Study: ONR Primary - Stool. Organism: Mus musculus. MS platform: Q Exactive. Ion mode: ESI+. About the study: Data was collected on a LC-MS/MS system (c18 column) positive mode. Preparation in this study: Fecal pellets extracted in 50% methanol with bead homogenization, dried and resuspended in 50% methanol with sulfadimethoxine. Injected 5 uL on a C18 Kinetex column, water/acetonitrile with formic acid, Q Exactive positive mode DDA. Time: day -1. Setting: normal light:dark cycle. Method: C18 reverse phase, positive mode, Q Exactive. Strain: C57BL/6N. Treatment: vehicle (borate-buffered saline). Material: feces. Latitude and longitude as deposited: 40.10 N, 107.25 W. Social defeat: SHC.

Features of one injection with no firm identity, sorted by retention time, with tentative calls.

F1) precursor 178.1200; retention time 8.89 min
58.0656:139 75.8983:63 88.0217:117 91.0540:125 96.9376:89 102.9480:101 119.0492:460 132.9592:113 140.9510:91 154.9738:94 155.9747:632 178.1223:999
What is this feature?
C11H16NO+; most likely C11H15NO as [M+H]+. No structure assigned.

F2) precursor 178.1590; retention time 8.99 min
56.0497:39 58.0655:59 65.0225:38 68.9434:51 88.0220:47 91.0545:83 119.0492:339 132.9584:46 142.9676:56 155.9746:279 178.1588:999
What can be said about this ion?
Ion formula probably C12H20N+. Another ion of the same compound would help confirm this.

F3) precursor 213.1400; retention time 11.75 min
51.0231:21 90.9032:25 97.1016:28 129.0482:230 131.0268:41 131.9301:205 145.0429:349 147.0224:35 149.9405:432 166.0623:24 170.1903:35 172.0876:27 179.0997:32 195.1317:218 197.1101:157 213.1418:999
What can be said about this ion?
By mass alone: 97.1016 C7H13+. Formula: undetermined. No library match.

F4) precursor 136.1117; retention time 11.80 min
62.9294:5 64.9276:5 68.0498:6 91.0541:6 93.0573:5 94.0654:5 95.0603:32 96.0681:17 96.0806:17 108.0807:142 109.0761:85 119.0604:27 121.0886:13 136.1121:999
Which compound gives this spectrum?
The ion is C9H14N+.

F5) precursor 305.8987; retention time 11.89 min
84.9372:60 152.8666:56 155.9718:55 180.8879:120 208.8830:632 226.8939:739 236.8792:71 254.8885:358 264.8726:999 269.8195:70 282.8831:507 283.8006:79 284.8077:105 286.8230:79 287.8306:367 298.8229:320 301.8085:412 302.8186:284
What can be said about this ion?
Likely inorganic or metal-containing ion. (p = 0.80)

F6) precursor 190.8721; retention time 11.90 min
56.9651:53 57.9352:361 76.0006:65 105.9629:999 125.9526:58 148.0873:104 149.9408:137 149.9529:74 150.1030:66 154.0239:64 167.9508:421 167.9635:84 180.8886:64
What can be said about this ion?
Likely inorganic or metal-containing ion. (p = 0.65)

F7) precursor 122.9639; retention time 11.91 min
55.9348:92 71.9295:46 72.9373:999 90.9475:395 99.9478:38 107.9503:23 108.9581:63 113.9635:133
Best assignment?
Likely inorganic or metal-containing ion. (p = 0.80)

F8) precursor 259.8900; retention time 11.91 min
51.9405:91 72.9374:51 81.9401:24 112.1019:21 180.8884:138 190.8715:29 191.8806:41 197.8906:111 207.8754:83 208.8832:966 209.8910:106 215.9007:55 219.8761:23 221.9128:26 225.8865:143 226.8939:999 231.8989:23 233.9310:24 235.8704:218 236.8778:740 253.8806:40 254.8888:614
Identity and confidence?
Likely inorganic or metal-containing ion. (p = 0.80)

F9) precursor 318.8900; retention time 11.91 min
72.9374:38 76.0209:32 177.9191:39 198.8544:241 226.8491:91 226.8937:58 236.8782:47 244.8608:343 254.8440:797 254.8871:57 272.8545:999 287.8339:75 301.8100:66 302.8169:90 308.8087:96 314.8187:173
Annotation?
Likely inorganic or metal-containing ion. (p = 0.80)

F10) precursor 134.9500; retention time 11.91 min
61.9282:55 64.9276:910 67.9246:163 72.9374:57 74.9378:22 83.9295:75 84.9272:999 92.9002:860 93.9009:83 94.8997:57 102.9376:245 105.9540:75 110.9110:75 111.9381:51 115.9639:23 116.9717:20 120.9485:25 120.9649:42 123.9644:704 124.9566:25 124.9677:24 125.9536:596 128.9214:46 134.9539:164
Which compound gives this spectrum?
Likely inorganic or metal-containing ion. (p = 0.80)

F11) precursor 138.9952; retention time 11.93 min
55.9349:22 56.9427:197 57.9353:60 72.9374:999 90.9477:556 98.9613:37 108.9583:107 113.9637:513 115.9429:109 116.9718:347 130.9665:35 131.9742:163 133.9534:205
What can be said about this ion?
Likely inorganic or metal-containing ion. (p = 0.80)

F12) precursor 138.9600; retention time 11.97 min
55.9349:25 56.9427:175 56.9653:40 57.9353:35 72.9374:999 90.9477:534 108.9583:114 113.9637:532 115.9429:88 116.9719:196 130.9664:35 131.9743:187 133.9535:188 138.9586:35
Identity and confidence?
Likely inorganic or metal-containing ion. (p = 0.80)

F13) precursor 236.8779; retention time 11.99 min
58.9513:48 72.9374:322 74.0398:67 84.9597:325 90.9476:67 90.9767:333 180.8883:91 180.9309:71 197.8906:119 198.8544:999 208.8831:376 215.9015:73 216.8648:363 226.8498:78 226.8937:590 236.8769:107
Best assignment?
Likely inorganic or metal-containing ion. (p = 0.80)

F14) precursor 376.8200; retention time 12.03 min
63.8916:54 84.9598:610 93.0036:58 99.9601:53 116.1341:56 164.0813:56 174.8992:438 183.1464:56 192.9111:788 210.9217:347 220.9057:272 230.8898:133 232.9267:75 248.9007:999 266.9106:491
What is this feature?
Likely inorganic or metal-containing ion. (p = 0.80)

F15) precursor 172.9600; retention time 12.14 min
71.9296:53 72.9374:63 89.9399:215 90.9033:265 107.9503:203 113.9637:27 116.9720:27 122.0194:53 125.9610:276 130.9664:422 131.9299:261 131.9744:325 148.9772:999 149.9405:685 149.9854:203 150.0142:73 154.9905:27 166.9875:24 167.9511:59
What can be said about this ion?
Likely inorganic or metal-containing ion. (p = 0.80)

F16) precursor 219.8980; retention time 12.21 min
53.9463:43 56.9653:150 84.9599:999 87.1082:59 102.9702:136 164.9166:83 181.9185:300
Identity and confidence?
Likely inorganic or metal-containing ion. (p = 0.80)

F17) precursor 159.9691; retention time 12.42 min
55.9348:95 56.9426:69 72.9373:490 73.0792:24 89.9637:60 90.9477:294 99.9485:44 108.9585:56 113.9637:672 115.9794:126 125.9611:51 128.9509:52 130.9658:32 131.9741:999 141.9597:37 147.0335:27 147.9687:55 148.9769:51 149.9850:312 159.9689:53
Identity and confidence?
Likely inorganic or metal-containing ion. (p = 0.80)
